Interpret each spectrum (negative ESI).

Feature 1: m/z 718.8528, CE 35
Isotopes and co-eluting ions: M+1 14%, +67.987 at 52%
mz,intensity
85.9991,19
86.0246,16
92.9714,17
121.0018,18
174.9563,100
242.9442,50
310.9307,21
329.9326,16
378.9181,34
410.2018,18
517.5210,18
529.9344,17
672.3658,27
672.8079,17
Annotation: Losses from the precursor: C2H6O to 672.8079. Retention time: 13.5 min.

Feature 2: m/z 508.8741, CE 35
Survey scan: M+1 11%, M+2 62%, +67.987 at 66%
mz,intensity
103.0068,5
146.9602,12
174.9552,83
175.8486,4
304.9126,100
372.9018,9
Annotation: Likely inorganic or metal-containing ion. (p = 0.80). Retention time: 13.5 min.

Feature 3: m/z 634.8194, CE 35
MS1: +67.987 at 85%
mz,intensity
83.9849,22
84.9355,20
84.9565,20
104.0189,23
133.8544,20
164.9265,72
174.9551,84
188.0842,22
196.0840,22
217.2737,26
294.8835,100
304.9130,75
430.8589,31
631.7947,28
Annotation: Likely inorganic or metal-containing ion. (p = 0.80). Retention time: 13.6 min.

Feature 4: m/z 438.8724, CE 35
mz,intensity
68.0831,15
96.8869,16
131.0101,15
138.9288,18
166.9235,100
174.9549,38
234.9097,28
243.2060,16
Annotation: Likely inorganic or metal-containing ion. (p = 0.80) The spectrum may be mixed. Retention time: 13.5 min.

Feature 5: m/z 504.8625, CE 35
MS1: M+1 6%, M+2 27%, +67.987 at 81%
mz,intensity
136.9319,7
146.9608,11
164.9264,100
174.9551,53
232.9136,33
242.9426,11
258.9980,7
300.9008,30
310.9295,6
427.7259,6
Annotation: Likely inorganic or metal-containing ion. (p = 0.80). Retention time: 13.6 min.

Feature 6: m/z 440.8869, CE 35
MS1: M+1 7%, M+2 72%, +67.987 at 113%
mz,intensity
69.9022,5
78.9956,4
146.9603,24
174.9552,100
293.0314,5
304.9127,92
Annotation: Likely inorganic or metal-containing ion. A better scan would help confirm this. (p = 0.78). Retention time: 13.5 min.

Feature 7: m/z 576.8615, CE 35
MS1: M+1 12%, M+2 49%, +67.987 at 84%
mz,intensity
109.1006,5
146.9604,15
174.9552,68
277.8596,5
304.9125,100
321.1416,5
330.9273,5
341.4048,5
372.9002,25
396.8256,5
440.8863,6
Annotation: Likely inorganic or metal-containing ion. (p = 0.80). Retention time: 13.6 min.

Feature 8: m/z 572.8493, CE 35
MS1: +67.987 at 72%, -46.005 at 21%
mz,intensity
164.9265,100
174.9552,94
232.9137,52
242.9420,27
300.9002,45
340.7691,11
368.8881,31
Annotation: Likely inorganic or metal-containing ion. (p = 0.80). Retention time: 13.6 min.

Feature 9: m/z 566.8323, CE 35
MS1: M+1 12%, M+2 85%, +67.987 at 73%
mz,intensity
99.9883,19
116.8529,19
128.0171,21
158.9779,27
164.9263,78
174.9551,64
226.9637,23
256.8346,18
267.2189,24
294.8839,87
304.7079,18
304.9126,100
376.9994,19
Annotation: Likely inorganic or metal-containing ion. (p = 0.80). Retention time: 13.5 min.

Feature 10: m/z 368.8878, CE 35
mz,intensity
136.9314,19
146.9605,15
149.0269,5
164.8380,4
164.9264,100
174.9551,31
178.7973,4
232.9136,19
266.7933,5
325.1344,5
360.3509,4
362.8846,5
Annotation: Likely inorganic or metal-containing ion. (p = 0.80) The spectrum may be mixed. Retention time: 13.6 min.

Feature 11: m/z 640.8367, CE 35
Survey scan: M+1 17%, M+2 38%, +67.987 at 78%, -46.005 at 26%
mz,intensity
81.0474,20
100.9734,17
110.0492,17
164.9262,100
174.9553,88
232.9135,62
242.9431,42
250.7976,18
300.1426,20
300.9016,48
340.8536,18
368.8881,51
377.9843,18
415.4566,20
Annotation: Likely inorganic or metal-containing ion. (p = 0.80). Retention time: 13.6 min.

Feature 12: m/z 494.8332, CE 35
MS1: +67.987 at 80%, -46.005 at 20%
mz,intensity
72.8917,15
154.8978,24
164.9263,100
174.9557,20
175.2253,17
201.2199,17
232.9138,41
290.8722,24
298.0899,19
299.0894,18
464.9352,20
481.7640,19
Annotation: Likely inorganic or metal-containing ion. (p = 0.80). Retention time: 13.5 min.

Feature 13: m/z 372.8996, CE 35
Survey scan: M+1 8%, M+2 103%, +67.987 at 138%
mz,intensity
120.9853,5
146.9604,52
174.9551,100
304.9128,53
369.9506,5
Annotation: Likely inorganic or metal-containing ion. (p = 0.80). Retention time: 13.6 min.

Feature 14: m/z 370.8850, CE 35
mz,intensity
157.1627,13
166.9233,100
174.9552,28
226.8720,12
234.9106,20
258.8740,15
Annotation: Likely inorganic or metal-containing ion. A better scan would help confirm this. (p = 0.78) The spectrum may be mixed. Retention time: 13.6 min.

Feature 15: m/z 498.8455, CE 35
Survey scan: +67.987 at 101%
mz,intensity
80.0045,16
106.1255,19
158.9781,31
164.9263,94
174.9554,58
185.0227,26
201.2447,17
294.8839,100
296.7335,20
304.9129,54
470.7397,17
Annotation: Likely inorganic or metal-containing ion. (p = 0.80). Retention time: 13.6 min.

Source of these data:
Organism: Homo sapiens
Mass spectrometer: Obitrap ID-X Tribrid
Time: 790 days post-mortem
Method: HILIC, negative ESI, metabolomics
Decomposition stage: Skeletonised
Material: tibial bone
Clinical group: deceased body donor
Project: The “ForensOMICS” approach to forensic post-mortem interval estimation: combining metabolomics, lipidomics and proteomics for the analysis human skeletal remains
